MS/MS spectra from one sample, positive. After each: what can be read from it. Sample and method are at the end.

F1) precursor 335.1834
strong (>30%): 335.183 [precursor]
medium (5-30%): 89.060 95.086 [C7H11+] 109.101 [C8H13+] 229.159 [C16H21O+] 257.154 [C17H21O2+ (loss of H7NaO3)] 299.278 317.173 [C17H26NaO4+ (loss of H2O)] 317.288 318.179
weak (<5%): 93.070 [C7H9+] 107.086 [C8H11+] 119.086 [C9H11+] 121.101 [C9H13+] 151.096 [C6H15O4+] 220.107 285.149 289.179 299.200 300.168 303.158 317.210
Best ion formula, uncertain: C17H28NaO5+. The call may need more than this one scan. RT = 8.7 min

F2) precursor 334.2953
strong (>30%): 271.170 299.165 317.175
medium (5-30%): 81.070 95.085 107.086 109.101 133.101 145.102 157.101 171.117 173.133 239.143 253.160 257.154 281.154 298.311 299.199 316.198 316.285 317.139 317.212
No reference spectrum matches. Formula: undetermined. Precursor loses H2O to 316.285. Fragments with one fitting formula: 133.101 C10H13+, 109.101 C8H13+, 107.086 C8H11+, 95.085 C7H11+, 81.070 C6H9+. RT = 8.8 min

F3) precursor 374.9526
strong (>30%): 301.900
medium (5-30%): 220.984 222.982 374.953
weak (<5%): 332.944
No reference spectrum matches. Candidate ion formulas, none certain: C16H9BrClN2O2+ 0.54. If right, neutral C16H8BrClN2O2, [M+H]+. RT = 8.8 min

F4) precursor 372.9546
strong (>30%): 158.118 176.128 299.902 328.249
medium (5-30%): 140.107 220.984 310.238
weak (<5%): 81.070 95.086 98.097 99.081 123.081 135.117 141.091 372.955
Best ion formula, uncertain: C13H15Br2N2O+. Some main peaks are unassigned, so the spectrum may be mixed. RT = 8.8 min

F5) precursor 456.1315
strong (>30%): 420.155 [C20H28ClNNaO5+ (loss of HCl)] 456.132 [precursor]
medium (5-30%): 93.070 [C7H9+] 95.049 [C6H7O+] 95.086 [C7H11+] 97.065 [C6H9O+] 109.066 [C7H9O+] 109.101 [C8H13+] 119.086 [C9H11+] 121.102 [C9H13+] 123.080 [C8H11O+] 133.101 [C10H13+] 135.081 [C9H11O+] 135.117 [C10H15+] 145.101 [C11H13+] 149.096 [C10H13O+] 159.117 [C12H15+] 161.096 [C11H13O+] 167.070 [C9H11O3+] 175.112 [C12H15O+] 189.091 [C12H13O2+] 371.185
Ion C20H29Cl2NNaO5+, likely [M+Na]+ of C20H29Cl2NO5; structure open. RT = 8.8 min

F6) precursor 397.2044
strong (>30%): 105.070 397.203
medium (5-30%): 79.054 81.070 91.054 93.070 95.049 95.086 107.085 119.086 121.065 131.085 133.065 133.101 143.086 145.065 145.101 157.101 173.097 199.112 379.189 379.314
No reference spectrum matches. Candidate ion formulas, none certain: C21H33O5S+ 0.70; C24H30ClN2O+ 0.12. If C21H33O5S+: peaks explained: 199.112 C14H15O+, 173.097 C12H13O+, 157.101 C12H13+, 145.101 C11H13+, 145.065 C10H9O+, 143.086 C11H11+, 133.101 C10H13+, 133.065 C9H9O+, 131.085 C10H11+, 121.065 C8H9O+, 119.086 C9H11+, 107.085 C8H11+, 105.070 C8H9+, 95.086 C7H11+, 95.049 C6H7O+, 93.070 C7H9+, 91.054 C7H7+, 81.070 C6H9+, 79.054 C6H7+. RT = 8.8 min

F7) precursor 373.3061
strong (>30%): 158.118 [C8H16NO2+] 176.128 [C8H18NO3+] 328.249 [C18H34NO4+ (loss of C2H7N)]
medium (5-30%): 140.107 [C8H14NO+] 299.902 310.238 [C18H32NO3+ (loss of C2H9NO)]
weak (<5%): 81.070 93.070 95.086 [C7H11+] 98.097 105.070 107.086 123.080 133.102 135.117 141.091 220.984 355.190
Best ion formula, uncertain: C20H41N2O4+. RT = 8.8 min

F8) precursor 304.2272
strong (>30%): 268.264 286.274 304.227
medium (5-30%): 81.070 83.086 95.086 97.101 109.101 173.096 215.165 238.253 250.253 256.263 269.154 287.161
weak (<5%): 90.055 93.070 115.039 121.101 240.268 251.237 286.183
Best ion formula, uncertain: C19H30NO2+. RT = 8.8 min

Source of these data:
Source given for the study: Ocean Environmental Samples
MS platform: Q Exactive
Study design: Environmental ocean samples from a plumes and blooms study were profiled by untargeted LC-MS on a Q Exactive. Domoic acid and related standards are included as reference compounds.
Sample: method: Q Exactive LC-MS
Project: 220420 PlumesBlooms EnvMetabOrbi
